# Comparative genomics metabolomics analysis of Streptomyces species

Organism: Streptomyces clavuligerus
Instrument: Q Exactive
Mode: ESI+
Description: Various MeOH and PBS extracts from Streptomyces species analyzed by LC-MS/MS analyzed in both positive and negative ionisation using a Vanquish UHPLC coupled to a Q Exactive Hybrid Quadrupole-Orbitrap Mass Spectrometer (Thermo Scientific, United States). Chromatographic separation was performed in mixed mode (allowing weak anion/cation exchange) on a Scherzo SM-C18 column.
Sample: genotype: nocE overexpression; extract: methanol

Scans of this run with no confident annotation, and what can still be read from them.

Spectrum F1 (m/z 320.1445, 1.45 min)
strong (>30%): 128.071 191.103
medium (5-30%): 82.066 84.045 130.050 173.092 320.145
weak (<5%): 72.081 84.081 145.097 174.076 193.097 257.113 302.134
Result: [M+H]+ of C12H21N3O7; best candidate, uncertain: gamma-glutamyl-meso-diaminopimelic acid, NC(CCCC(NC(=O)CCC(N)C(=O)O)C(=O)O)C(=O)O. Likely class: Carboxylic acids and derivatives. Confidence 0.67.
Ranked candidates for C12H21N3O7 [M+H]+: gamma-glutamyl-meso-diaminopimelic acid, NC(CCCC(NC(=O)CCC(N)C(=O)O)C(=O)O)C(=O)O (67%) | NC(CCCC(N)C(=O)OC(=O)C(N)CCC(=O)O)C(=O)O (4%) | not listed (29%)
Assigned peaks: m/z 82.066 C5H8N+ | m/z 84.045 C4H6NO+ | m/z 84.081 C5H10N+ | m/z 128.071 C6H10NO2+ | m/z 130.050 C5H8NO3+ | m/z 173.092 C7H13N2O3+ | m/z 174.076 C7H12NO4+ | m/z 191.103 C7H15N2O4+ | m/z 320.145 C12H22N3O7+ precursor

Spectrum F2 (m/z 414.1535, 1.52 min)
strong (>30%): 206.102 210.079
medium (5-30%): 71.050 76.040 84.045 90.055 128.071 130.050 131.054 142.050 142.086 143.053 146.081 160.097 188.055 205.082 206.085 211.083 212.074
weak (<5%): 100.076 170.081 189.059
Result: Fragments with one fitting formula: 160.097 C7H14NO3+, 146.081 C6H12NO3+, 142.086 C7H12NO2+, 142.050 C6H8NO3+, 130.050 C5H8NO3+, 128.071 C6H10NO2+, 90.055 C3H8NO2+, 84.045 C4H6NO+, 76.040 C2H6NO2+, 71.050 C4H7O+.

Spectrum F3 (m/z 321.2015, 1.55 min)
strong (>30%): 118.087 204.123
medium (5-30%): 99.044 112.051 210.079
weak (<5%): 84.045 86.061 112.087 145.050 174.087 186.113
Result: Fragments with one fitting formula: 118.087 C5H12NO2+, 112.051 C4H6N3O+, 99.044 C5H7O2+. Formula candidates: C14H29N2O6+, score 0.21.

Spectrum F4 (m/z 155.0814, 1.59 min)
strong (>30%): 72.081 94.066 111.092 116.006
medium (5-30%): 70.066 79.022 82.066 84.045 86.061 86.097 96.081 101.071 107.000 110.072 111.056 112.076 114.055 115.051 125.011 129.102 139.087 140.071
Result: Likely formula C7H10N2O2 ([M+H]+, ion C7H11N2O2+). Confidence 0.85.
Ranked candidates for C7H7NO2 [M+NH4]+: 4-aminobenzoic acid, Nc1ccc(C(=O)O)cc1 (17%) | not listed (83%)
Assigned peaks: m/z 70.066 C4H8N+ | m/z 72.081 C4H10N+ | m/z 82.066 C5H8N+ | m/z 84.045 C4H6NO+ | m/z 86.061 C4H8NO+ | m/z 94.066 C6H8N+ | m/z 96.081 C6H10N+ | m/z 101.071 C4H9N2O+ | m/z 111.056 C5H7N2O+ | m/z 111.092 C6H11N2+ | m/z 112.076 C6H10NO+ | m/z 114.055 C5H8NO2+ | m/z 115.051 C4H7N2O2+

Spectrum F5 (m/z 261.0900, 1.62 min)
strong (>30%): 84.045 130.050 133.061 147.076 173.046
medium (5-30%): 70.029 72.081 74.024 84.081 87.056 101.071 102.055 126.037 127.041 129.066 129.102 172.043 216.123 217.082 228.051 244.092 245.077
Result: Tentative composition C10H17N2O4S+. This scan alone may not settle the call. Confidence 0.62.
Assigned peaks: m/z 70.029 C3H4NO+ | m/z 72.081 C4H10N+ | m/z 74.024 C2H4NO2+ | m/z 84.045 C4H6NO+ | m/z 84.081 C5H10N+ | m/z 87.056 C3H7N2O+ | m/z 101.071 C4H9N2O+ | m/z 102.055 C4H8NO2+ | m/z 126.037 C6H8NS+ | m/z 127.041 C9H5N+• | m/z 129.066 C5H9N2O2+ | m/z 129.102 C6H13N2O+ | m/z 130.050 C5H8NO3+ | m/z 133.061 C4H9N2O3+ | m/z 147.076 C5H11N2O3+ | m/z 172.043 C7H10NO2S+

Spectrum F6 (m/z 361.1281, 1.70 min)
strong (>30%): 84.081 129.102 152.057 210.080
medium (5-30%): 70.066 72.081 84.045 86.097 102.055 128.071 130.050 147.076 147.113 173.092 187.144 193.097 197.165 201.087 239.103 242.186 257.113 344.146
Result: Fragments with one fitting formula: 173.092 C7H13N2O3+, 147.113 C6H15N2O2+, 147.076 C5H11N2O3+, 130.050 C5H8NO3+, 129.102 C6H13N2O+, 128.071 C6H10NO2+, 102.055 C4H8NO2+, 86.097 C5H12N+, 84.081 C5H10N+, 84.045 C4H6NO+, 72.081 C4H10N+, 70.066 C4H8N+. Possible markers: 86.097 (leucine or isoleucine immonium), 84.081 (lysine or pipecolate immonium), 70.066 (proline immonium).

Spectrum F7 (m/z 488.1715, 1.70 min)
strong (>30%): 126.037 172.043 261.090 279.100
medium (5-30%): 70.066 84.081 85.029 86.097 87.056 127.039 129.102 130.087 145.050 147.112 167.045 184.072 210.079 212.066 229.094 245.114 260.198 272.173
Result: Fragments with one fitting formula: 145.050 C6H9O4+, 130.087 C6H12NO2+, 129.102 C6H13N2O+, 87.056 C3H7N2O+, 86.097 C5H12N+, 85.029 C4H5O2+, 84.081 C5H10N+, 70.066 C4H8N+. Possible markers: 84.081 (lysine or pipecolate immonium).

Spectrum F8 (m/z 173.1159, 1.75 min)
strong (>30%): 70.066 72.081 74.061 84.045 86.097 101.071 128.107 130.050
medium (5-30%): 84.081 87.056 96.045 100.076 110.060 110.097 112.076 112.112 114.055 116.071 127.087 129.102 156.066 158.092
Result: Fragments with one fitting formula: 158.092 C6H12N3O2+, 129.102 C6H13N2O+, 128.107 C7H14NO+, 127.087 C6H11N2O+, 116.071 C5H10NO2+, 114.055 C5H8NO2+, 112.112 C7H14N+, 112.076 C6H10NO+, 110.097 C7H12N+, 101.071 C4H9N2O+, 100.076 C5H10NO+.

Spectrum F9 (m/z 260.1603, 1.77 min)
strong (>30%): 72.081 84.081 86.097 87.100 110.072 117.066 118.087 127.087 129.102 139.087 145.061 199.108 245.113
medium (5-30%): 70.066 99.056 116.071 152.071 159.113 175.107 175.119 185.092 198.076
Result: Tentative composition C11H22N3O4+. Confidence 0.69.
Assigned peaks: m/z 70.066 C4H8N+ | m/z 72.081 C4H10N+ | m/z 84.081 C5H10N+ | m/z 86.097 C5H12N+ | m/z 99.056 C4H7N2O+ | m/z 110.072 C5H8N3+ | m/z 116.071 C5H10NO2+ | m/z 117.066 C4H9N2O2+ | m/z 118.087 C5H12NO2+ | m/z 127.087 C6H11N2O+ | m/z 129.102 C6H13N2O+ | m/z 139.087 C7H11N2O+ | m/z 145.061 C5H9N2O3+ | m/z 152.071 C8H10NO2+ | m/z 159.113 C7H15N2O2+ | m/z 175.107 C7H15N2O3+ | m/z 185.092 C8H13N2O3+ | m/z 199.108 C9H15N2O3+

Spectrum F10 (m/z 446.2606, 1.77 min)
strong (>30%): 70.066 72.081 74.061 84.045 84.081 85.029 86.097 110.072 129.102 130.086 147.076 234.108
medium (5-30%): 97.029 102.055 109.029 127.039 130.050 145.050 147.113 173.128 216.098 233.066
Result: Fragments with one fitting formula: 147.113 C6H15N2O2+, 147.076 C5H11N2O3+, 145.050 C6H9O4+, 130.086 C6H12NO2+, 130.050 C5H8NO3+, 129.102 C6H13N2O+, 127.039 C6H7O3+, 110.072 C5H8N3+, 109.029 C6H5O2+, 102.055 C4H8NO2+, 97.029 C5H5O2+, 86.097 C5H12N+, 85.029 C4H5O2+, 84.081 C5H10N+, 84.045 C4H6NO+, 72.081 C4H10N+, 70.066 C4H8N+. Possible markers: 110.072 (histidine immonium), 86.097 (leucine or isoleucine immonium), 84.081 (lysine or pipecolate immonium). Formula candidates: C19H36N5O7+, score 0.20. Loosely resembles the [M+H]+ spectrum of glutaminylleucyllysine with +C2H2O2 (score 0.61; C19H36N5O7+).

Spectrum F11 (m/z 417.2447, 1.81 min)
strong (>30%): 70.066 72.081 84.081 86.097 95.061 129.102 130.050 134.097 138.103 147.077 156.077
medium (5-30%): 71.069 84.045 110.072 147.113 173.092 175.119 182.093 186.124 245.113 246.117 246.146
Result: Tentative composition C17H33N6O6+. This scan alone may not settle the call. Confidence 0.69.
Ranked candidates for C17H32N6O6 [M+H]+: glutamylisoleucylarginine, CCC(C)C(NC(=O)C(N)CCC(=O)O)C(=O)NC(CCCN=C(N)N)C(=O)O (21%) | not listed (79%)
Assigned peaks: m/z 70.066 C4H8N+ | m/z 72.081 C4H10N+ | m/z 84.045 C4H6NO+ | m/z 84.081 C5H10N+ | m/z 86.097 C5H12N+ | m/z 95.061 C5H7N2+ | m/z 110.072 C5H8N3+ | m/z 129.102 C6H13N2O+ | m/z 130.050 C5H8NO3+ | m/z 134.097 C9H12N+ | m/z 138.103 C7H12N3+ | m/z 147.077 C5H11N2O3+ | m/z 147.113 C6H15N2O2+ | m/z 156.077 C6H10N3O2+ | m/z 173.092 C7H13N2O3+ | m/z 175.119 C6H15N4O2+ | m/z 182.093 C8H12N3O2+ | m/z 186.124 C8H16N3O2+ | m/z 245.113 C10H17N2O5+ | m/z 246.146 C10H20N3O4+

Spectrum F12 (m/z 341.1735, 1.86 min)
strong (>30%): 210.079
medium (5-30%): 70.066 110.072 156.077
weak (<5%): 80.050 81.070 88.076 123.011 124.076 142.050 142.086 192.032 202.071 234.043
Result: Fragments with one fitting formula: 156.077 C6H10N3O2+, 110.072 C5H8N3+, 70.066 C4H8N+. Formula candidates: C16H26ClN4O2+, score 0.12.

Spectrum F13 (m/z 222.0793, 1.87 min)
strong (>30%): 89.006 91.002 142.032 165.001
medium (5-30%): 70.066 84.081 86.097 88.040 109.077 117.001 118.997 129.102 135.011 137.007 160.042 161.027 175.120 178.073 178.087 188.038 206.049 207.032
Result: Fragments with one fitting formula: 109.077 C6H9N2+, 88.040 C3H6NO2+, 86.097 C5H12N+, 84.081 C5H10N+, 70.066 C4H8N+. Possible markers: 86.097 (leucine or isoleucine immonium).

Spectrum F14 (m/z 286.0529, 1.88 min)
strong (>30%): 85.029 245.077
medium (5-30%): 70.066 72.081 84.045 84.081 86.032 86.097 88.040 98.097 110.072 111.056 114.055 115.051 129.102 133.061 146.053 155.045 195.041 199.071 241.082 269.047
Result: Fragments with one fitting formula: 114.055 C5H8NO2+, 88.040 C3H6NO2+, 85.029 C4H5O2+, 84.081 C5H10N+, 84.045 C4H6NO+, 72.081 C4H10N+. Possible markers: 84.081 (lysine or pipecolate immonium).

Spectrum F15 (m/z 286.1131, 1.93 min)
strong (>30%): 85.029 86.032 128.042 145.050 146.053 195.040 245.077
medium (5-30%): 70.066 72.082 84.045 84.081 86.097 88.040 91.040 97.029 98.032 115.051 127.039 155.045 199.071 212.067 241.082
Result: Tentative composition C9H20NO9+. This ion alone may not settle the call. Much of the strong signal is not assigned to this ion.
